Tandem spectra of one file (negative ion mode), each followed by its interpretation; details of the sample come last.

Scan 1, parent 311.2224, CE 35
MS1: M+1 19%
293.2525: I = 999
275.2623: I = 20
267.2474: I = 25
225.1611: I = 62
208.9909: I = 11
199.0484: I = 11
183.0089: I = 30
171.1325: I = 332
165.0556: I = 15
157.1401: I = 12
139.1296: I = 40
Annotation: Best ion formula, uncertain: C18H31O4-. Much of the strong signal is not assigned to this ion. Eluted at 69.9 min.

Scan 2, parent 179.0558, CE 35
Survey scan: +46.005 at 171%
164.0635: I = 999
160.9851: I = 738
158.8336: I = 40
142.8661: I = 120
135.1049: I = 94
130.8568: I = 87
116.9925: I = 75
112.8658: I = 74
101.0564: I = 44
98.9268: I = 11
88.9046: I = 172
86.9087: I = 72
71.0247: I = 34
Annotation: Best ion formula, uncertain: C6H11O6-. Much of the strong signal is not assigned to this ion. Eluted at 70.0 min.

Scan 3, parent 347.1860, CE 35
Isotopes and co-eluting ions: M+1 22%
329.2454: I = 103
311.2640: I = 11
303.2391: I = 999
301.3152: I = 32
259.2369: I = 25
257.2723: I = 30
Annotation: Best ion formula, uncertain: C20H27O5-. Much of the strong signal is not assigned to this ion. Eluted at 69.9 min.

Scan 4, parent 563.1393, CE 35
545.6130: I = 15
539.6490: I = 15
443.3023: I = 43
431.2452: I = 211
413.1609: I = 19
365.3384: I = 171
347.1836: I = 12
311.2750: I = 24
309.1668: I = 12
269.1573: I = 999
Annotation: The ion is C26H27O14-. This scan alone may not settle the call. The spectrum may be mixed. Eluted at 70.3 min.

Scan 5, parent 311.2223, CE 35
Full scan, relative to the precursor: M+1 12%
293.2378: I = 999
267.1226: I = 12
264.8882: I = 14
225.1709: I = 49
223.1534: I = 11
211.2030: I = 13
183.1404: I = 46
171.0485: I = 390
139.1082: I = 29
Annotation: Best ion formula, uncertain: C18H31O4-. This scan alone may not settle the call. Much of the strong signal is not assigned to this ion. Eluted at 69.9 min.

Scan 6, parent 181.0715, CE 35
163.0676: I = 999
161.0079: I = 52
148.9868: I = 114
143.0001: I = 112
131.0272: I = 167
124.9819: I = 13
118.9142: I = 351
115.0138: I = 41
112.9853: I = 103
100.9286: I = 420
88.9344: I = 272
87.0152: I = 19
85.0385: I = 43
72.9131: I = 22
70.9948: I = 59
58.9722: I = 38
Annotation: Best ion formula, uncertain: C6H13O6-. This scan alone may not settle the call. Much of the strong signal is not assigned to this ion. The spectrum may be mixed. Eluted at 70.2 min.

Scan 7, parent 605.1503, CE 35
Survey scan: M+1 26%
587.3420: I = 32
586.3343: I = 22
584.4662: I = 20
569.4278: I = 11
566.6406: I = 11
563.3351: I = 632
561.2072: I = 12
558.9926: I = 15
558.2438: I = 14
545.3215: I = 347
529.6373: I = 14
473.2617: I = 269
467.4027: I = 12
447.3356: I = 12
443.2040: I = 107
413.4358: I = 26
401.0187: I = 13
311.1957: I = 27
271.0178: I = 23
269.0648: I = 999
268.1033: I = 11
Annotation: Best ion formula, uncertain: C28H29O15-. This scan alone may not settle the call. Much of the strong signal is not assigned to this ion. Eluted at 70.1 min.

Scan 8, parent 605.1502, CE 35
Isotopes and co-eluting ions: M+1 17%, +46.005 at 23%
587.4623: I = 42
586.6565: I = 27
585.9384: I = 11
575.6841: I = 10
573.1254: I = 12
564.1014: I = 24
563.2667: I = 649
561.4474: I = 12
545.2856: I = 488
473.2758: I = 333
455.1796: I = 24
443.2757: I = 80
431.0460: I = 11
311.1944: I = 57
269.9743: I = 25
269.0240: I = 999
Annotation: Best ion formula, uncertain: C28H29O15-. This scan alone may not settle the call. Much of the strong signal is not assigned to this ion. Eluted at 70.1 min.

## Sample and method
Listed for the study as a whole: Petroselinum crispum, blank sample
Acquired on: LTQ-FT (Thermo Fisher Scientific)
Sample: treatment: cultivation shelf grown, 15N labeled; organism: Petroselinum crispum; tissue: shoot; cultivar: Paramount
Title: LC-MS analysis of parsley
